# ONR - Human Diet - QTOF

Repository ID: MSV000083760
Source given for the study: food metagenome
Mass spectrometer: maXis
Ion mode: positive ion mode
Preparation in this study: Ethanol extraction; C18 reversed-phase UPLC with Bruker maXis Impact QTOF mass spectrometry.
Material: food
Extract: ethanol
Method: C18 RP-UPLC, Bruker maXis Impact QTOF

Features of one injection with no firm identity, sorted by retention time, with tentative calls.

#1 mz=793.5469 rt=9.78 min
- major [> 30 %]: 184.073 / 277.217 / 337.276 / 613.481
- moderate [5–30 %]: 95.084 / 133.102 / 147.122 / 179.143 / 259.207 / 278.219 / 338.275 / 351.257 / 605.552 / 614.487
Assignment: Ion formula probably C44H78N2O8P+. A better scan would help confirm this. Estimated probability 0.74.
Annotated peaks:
- 277.217 = C18H29O2+
- 184.073 = C5H15NO4P+
- 179.143 = C12H19O+
- 133.102 = C10H13+

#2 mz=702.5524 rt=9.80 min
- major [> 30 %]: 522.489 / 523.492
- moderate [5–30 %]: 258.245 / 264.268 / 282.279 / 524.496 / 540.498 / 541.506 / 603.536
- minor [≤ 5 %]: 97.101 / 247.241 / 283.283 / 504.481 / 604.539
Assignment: A weak lead: HexCer 33:1;O3, C39H75NO9, [M+H]+. Estimated probability 0.57.
Annotated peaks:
- 540.498 = C33H66NO4+ (loss of C6H10O5)
- 522.489 = C33H64NO3+ (loss of C6H12O6)
- 282.279 = C18H36NO+
- 264.268 = C18H34N+
- 247.241 = C18H31+

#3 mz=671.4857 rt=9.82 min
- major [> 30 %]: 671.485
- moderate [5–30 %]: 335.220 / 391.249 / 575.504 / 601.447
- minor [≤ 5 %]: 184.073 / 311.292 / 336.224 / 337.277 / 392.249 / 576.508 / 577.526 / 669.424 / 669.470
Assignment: Ion formula probably C39H68NaO7+. The call may need more than this one scan. Estimated probability 0.57.
Annotated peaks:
- 671.485 = precursor
- 601.447 = C37H61O6+ (loss of C2H7NaO)
- 575.504 = C37H67O4+ (loss of C2HNaO3)
- 391.249 = C23H35O5+
- 335.220 = C18H32NaO4+
- 184.073 = C9H12O4+•

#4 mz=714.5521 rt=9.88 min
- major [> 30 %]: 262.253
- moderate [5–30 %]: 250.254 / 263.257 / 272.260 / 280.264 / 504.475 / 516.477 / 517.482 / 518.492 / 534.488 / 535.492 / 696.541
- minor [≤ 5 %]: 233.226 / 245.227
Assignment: A weak lead: HexCer 34:2;O3, C40H75NO9, [M+H]+. Estimated probability 0.53.
Annotated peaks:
- 696.541 = C40H74NO8+ (loss of H2O)
- 534.488 = C34H64NO3+ (loss of C6H12O6)
- 518.492 = C34H64NO2+ (loss of C6H12O7)
- 516.477 = C34H62NO2+ (loss of C6H14O7)
- 280.264 = C18H34NO+
- 272.260 = C16H34NO2+
- 262.253 = C18H32N+
- 250.254 = C17H32N+

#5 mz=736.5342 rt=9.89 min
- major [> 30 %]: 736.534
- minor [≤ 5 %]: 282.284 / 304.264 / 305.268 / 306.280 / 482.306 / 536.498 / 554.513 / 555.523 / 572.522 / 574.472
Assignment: C40H75NNaO9+; most likely C40H75NO9 as [M+Na]+. No structure assigned. Estimated probability 0.74.
Annotated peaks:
- 736.534 = precursor
- 554.513 = C34H68NO4+ (loss of C6H7NaO5)
- 536.498 = C38H64O+•
- 306.280 = C20H36NO+
- 304.264 = C20H34NO+

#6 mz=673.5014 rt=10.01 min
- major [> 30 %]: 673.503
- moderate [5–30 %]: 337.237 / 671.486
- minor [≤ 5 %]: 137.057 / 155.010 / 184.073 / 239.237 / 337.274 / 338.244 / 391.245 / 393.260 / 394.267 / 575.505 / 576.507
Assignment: Ion formula probably C39H70NaO7+.
Annotated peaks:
- 673.503 = precursor
- 575.505 = C37H67O4+ (loss of C2H3NaO3)
- 393.260 = C21H38NaO5+
- 391.245 = C21H36NaO5+
- 337.274 = C21H37O3+
- 337.237 = C20H33O4+
- 239.237 = C16H31O+
- 184.073 = C9H12O4+•
- 137.057 = C6H10NaO2+

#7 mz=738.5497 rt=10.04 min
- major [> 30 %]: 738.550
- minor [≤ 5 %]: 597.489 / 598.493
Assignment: C40H77NNaO9+; most likely C40H77NO9 as [M+Na]+. No structure assigned. Another ion of the same compound would help confirm this. Estimated probability 0.76.
Annotated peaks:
- 738.550 = precursor
- 597.489 = C39H65O4+ (loss of CH12NNaO5)

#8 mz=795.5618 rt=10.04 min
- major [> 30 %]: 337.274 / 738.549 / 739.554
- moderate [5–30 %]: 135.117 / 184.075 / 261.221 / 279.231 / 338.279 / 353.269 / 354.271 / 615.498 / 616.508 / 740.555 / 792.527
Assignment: Ion formula probably C44H80N2O8P+. A better scan would help confirm this. Estimated probability 0.73.
Annotated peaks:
- 615.498 = C39H67O5+ (loss of C5H13N2O3P)
- 353.269 = C21H37O4+
- 337.274 = C21H37O3+
- 279.231 = C18H31O2+
- 261.221 = C18H29O+
- 184.075 = C12H10NO+
- 135.117 = C10H15+

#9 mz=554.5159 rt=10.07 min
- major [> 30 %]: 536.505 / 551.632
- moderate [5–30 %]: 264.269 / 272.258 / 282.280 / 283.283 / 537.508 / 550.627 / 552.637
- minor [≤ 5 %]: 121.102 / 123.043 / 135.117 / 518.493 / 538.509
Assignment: Ion formula C34H68NO4+; adduct and structure open. Much of the strong signal is not assigned to this ion.

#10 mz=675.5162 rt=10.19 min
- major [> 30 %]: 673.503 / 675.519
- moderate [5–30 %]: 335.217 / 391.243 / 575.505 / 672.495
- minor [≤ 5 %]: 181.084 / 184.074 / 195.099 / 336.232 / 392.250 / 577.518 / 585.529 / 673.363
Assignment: Ion formula probably C39H72NaO7+. A better scan would help confirm this.

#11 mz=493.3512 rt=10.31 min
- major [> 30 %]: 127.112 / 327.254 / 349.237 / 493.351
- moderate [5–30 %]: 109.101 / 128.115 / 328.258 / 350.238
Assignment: Ion formula probably C27H50NaO6+.
Annotated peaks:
- 493.351 = precursor
- 349.237 = C19H34NaO4+ (loss of C8H16O2)
- 327.254 = C19H35O4+ (loss of C8H15NaO2)
- 127.112 = C8H15O+
- 109.101 = C8H13+

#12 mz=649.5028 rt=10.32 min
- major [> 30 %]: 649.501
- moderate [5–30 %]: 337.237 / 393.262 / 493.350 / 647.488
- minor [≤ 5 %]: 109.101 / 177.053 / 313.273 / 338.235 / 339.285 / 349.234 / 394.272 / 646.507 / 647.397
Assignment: Ion formula probably C37H70NaO7+.

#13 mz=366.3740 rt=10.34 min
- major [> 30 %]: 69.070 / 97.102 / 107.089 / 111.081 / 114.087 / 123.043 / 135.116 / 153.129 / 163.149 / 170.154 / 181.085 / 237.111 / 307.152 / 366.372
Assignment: Ion formula probably C24H48NO+. A better scan would help confirm this.

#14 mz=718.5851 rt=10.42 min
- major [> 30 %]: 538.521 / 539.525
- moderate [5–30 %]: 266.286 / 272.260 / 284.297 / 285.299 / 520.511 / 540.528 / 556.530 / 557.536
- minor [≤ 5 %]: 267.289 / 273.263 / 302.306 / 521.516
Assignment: Probably HexCer 34:0;O3, C40H79NO9, as [M+H]+. Estimated probability 0.77.
Annotated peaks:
- 556.530 = C34H70NO4+ (loss of C6H10O5)
- 538.521 = C34H68NO3+ (loss of C6H12O6)
- 520.511 = C34H66NO2+ (loss of C6H14O7)
- 272.260 = C16H34NO2+

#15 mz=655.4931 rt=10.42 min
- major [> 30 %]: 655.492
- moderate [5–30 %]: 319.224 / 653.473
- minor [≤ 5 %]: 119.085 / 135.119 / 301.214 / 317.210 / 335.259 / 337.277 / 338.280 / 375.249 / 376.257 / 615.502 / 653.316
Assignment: Ion formula probably C39H68NaO6+.

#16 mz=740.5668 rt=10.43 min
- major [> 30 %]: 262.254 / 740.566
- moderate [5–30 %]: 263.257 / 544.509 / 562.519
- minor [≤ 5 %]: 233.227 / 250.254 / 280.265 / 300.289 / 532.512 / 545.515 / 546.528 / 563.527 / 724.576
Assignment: A weak lead: HexCer 34:0;O3, C40H79NO9, [M+Na]+. Another ion of the same compound would help confirm this. Estimated probability 0.68.
Annotated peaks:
- 740.566 = precursor
- 300.289 = C18H38NO2+
- 280.265 = C18H34NO+
- 262.254 = C18H32N+
- 250.254 = C17H32N+
- 233.227 = C17H29+

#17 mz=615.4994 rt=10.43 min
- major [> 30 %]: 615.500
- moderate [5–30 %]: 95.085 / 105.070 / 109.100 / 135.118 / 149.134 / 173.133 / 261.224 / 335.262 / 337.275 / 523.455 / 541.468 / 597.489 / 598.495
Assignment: Ion formula probably C39H67O5+.
Annotated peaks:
- 615.500 = precursor
- 598.495 = C39H66O4+•
- 597.489 = C39H65O4+ (loss of H2O)
- 337.275 = C21H37O3+
- 173.133 = C13H17+
- 109.100 = C8H13+
- 105.070 = C8H9+
- 95.085 = C7H11+

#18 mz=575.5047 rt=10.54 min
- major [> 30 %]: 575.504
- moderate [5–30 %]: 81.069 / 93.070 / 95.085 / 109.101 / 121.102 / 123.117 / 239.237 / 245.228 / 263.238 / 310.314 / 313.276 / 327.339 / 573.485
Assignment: C37H67O4+; most likely C37H68O5 as [M+H-H2O]+. No structure assigned.

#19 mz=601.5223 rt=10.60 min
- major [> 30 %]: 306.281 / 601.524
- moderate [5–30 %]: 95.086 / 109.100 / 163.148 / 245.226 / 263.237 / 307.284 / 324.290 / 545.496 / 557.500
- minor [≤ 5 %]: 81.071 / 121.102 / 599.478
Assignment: Small ions: 163.148 C12H19+, 95.086 C7H11+. Formula: undetermined. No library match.

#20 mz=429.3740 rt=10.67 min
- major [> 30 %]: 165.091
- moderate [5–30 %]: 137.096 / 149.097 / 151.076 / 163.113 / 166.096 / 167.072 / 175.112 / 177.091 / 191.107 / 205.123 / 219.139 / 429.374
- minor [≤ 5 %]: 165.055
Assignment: Ion formula probably C29H49O2+. Estimated probability 0.58.
Structure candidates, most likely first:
- Cc1c(C)c2c(c(C)c1O)C=CC(C)(CCCC(C)CCCC(C)CCCC(C)C)O2 as [M+H]+ (30%)
- Tocopherylquinone, CC1=C(C)C(=O)C(CCC(C)(O)CCCC(C)CCCC(C)CCCC(C)C)=C(C)C1=O as [M+H-H2O]+ (7%)
- not listed (63%)
Annotated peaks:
- 429.374 = precursor
- 219.139 = C14H19O2+
- 205.123 = C13H17O2+
- 191.107 = C12H15O2+
- 177.091 = C11H13O2+
- 175.112 = C12H15O+
- 165.091 = C10H13O2+
- 163.113 = C11H15O+
- 151.076 = C9H11O2+
- 137.096 = C9H13O+

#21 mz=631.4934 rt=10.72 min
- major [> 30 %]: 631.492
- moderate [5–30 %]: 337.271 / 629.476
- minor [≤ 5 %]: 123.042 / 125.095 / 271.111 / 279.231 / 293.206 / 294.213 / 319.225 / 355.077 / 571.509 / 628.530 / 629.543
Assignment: Ion formula C37H68NaO6+; adduct and structure open. A better scan would help confirm this.

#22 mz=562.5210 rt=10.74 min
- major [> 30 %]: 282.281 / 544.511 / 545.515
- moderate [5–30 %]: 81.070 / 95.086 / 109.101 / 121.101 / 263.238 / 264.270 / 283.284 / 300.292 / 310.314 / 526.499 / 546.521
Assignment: Probably Cer 36:3;O2, C36H67NO3, as [M+H]+. Estimated probability 0.89.
Annotated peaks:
- 544.511 = C36H66NO2+ (loss of H2O)
- 526.499 = C36H64NO+ (loss of 2 H2O)
- 263.238 = C18H31O+
- 121.101 = C9H13+
- 109.101 = C8H13+
- 95.086 = C7H11+
- 81.070 = C6H9+

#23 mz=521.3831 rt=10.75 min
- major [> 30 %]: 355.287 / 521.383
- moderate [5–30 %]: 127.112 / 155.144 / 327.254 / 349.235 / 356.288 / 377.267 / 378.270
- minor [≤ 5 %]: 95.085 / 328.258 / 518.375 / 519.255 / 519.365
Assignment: Ion formula C29H54NaO6+; adduct and structure open. Likely class: Glycerolipids. Estimated probability 1.00.
Annotated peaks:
- 521.383 = precursor
- 377.267 = C21H38NaO4+ (loss of C8H16O2)
- 349.235 = C19H34NaO4+ (loss of C10H20O2)
- 327.254 = C19H35O4+ (loss of C10H19NaO2)
- 155.144 = C10H19O+
- 127.112 = C8H15O+
- 95.085 = C7H11+

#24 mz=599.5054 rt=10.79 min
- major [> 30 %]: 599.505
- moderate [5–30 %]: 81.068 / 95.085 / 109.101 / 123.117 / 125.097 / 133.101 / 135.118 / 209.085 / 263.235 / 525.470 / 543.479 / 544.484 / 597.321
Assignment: Ion formula probably C39H67O4+. Estimated probability 0.72.
Annotated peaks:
- 599.505 = precursor
- 543.479 = C36H63O3+ (loss of C3H4O)
- 135.118 = C10H15+
- 133.101 = C10H13+
- 125.097 = C8H13O+
- 123.117 = C9H15+
- 109.101 = C8H13+
- 95.085 = C7H11+

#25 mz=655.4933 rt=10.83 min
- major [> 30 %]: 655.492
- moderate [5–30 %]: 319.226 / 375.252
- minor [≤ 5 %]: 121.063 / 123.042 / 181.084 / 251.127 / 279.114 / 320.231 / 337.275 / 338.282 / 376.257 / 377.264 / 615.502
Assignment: C39H68NaO6+; most likely C39H68O6 as [M+Na]+. No structure assigned. Estimated probability 0.75.
Annotated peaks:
- 655.492 = precursor
- 337.275 = C21H37O3+
- 251.127 = C12H20NaO4+
- 181.084 = C8H14NaO3+
- 123.042 = C5H8NaO2+
- 121.063 = C6H10NaO+

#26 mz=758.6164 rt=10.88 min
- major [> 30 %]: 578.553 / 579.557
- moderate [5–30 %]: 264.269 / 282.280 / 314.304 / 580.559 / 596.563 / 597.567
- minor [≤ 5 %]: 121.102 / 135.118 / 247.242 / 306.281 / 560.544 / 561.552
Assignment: A weak lead: HexCer 37:1;O3, C43H83NO9, [M+H]+. Estimated probability 0.64.
Annotated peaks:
- 596.563 = C37H74NO4+ (loss of C6H10O5)
- 578.553 = C37H72NO3+ (loss of C6H12O6)
- 282.280 = C18H36NO+
- 264.269 = C18H34N+

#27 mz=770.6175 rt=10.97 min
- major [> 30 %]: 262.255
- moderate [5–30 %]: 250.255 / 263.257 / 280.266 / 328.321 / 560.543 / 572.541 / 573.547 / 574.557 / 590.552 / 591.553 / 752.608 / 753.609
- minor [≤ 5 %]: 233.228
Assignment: Ion formula C44H84NO9+; adduct and structure open. A better scan would help confirm this.

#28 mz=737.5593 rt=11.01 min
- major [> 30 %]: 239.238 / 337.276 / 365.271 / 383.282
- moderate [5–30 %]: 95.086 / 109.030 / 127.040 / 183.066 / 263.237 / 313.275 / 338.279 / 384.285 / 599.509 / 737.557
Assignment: Small ions: 127.040 C6H7O3+, 95.086 C7H11+. Formula: undetermined. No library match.

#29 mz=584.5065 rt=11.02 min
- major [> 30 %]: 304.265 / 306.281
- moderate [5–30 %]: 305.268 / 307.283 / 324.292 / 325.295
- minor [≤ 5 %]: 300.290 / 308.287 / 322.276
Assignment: C38H66NO3+; most likely C38H65NO3 as [M+H]+. No structure assigned. Likely class: Fatty Acyls. Estimated probability 0.84.
Structure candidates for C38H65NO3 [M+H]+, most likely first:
- CCC=CCC=CCC=CCCCCCCCC(=O)NCCOC(=O)CCCCCCCC=CCC=CCCCCC (in silico) (11%)
- not listed (89%)
Annotated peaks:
- 322.276 = C20H36NO2+
- 306.281 = C20H36NO+
- 304.265 = C20H34NO+
